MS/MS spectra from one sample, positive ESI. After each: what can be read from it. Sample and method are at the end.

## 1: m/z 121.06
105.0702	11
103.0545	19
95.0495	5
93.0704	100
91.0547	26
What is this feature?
No confident formula. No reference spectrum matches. Eluted at 0.1 min.

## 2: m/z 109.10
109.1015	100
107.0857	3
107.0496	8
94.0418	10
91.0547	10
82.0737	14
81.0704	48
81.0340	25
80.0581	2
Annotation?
By mass alone: 107.0857 C8H11+, 81.0704 C6H9+. No confident formula. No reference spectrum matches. Eluted at 0.1 min.

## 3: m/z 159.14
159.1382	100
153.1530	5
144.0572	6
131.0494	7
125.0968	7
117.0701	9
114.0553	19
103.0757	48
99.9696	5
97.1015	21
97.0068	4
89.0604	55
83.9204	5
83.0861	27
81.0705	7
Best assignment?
By mass alone: 103.0757 C5H11O2+, 97.1015 C7H13+, 89.0604 C4H9O2+, 83.0861 C6H11+. Commonly read as 89.0604 (polyethylene glycol unit), though other structures fit. No confident formula. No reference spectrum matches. Eluted at 0.1 min.

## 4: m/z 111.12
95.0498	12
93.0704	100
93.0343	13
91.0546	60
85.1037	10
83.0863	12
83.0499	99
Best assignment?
No confident formula. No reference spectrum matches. Eluted at 0.1 min.

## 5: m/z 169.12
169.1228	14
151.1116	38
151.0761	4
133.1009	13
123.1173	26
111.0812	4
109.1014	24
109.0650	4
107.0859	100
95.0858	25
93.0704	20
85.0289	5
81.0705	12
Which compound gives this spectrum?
By mass alone: 95.0858 C7H11+, 93.0704 C7H9+. No confident formula. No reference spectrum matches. Eluted at 0.1 min.

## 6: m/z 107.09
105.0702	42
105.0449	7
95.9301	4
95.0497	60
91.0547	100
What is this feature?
No confident formula. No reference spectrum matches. Eluted at 0.1 min.

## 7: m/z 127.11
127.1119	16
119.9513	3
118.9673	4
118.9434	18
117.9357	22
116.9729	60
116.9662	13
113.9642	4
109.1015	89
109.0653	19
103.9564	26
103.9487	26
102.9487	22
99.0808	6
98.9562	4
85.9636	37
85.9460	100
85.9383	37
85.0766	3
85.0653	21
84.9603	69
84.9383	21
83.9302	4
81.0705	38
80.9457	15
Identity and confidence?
By mass alone: 81.0705 C6H9+. No confident formula. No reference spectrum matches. Eluted at 0.1 min.

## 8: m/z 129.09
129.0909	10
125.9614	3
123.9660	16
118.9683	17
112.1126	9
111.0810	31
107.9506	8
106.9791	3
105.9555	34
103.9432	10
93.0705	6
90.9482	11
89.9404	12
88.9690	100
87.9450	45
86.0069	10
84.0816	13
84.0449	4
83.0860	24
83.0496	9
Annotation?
By mass alone: 111.0810 C7H11O+, 84.0816 C5H10N+, 83.0860 C6H11+, 83.0496 C5H7O+. No confident formula. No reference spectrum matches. Eluted at 0.1 min.

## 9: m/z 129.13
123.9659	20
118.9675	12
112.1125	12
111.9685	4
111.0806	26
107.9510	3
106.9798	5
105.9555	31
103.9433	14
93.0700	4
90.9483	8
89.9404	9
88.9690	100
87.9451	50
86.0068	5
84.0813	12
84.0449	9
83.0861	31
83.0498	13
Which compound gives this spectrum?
No confident formula. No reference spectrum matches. Eluted at 0.1 min.

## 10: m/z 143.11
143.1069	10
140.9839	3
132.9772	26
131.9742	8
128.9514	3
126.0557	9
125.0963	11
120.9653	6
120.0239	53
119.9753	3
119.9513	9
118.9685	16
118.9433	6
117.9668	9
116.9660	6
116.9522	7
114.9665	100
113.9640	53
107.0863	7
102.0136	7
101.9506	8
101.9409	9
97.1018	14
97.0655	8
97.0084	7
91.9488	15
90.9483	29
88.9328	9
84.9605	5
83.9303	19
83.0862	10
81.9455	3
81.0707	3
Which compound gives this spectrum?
No confident formula. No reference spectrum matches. Eluted at 0.1 min.

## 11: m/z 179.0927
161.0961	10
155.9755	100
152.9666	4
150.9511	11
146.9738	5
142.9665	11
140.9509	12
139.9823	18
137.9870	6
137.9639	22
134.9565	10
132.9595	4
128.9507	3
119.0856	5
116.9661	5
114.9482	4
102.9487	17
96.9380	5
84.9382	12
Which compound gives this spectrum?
Reads as inorganic or metal-containing ion. Eluted at 0.1 min.

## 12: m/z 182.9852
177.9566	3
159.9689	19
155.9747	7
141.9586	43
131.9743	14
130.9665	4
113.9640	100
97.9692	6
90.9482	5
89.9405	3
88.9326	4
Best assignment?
Reads as inorganic or metal-containing ion. Eluted at 0.2 min.

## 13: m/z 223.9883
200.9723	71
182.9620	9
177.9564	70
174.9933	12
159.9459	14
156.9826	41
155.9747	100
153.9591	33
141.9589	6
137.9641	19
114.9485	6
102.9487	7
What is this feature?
Reads as inorganic or metal-containing ion. Eluted at 0.2 min.

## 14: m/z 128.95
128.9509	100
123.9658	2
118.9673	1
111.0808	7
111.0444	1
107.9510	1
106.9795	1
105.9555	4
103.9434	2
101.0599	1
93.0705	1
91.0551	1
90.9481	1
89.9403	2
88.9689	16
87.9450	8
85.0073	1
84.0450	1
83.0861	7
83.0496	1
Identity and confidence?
No confident formula. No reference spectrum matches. Eluted at 0.2 min.

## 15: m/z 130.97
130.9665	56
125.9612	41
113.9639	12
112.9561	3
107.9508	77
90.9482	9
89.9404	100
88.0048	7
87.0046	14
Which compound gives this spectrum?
Reads as inorganic or metal-containing ion. Eluted at 0.2 min.

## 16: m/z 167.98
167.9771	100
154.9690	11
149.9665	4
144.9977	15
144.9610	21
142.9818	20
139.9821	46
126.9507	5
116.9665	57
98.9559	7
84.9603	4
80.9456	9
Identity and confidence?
Reads as inorganic or metal-containing ion. Eluted at 0.2 min.

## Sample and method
MS platform: Q Exactive
Preparation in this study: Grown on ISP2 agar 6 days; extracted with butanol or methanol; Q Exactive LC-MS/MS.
Time: 6 days
Strain: J1074
Medium: ISP2 agar
Run type: medium control
Study: Streptomyces albus J1074
Repository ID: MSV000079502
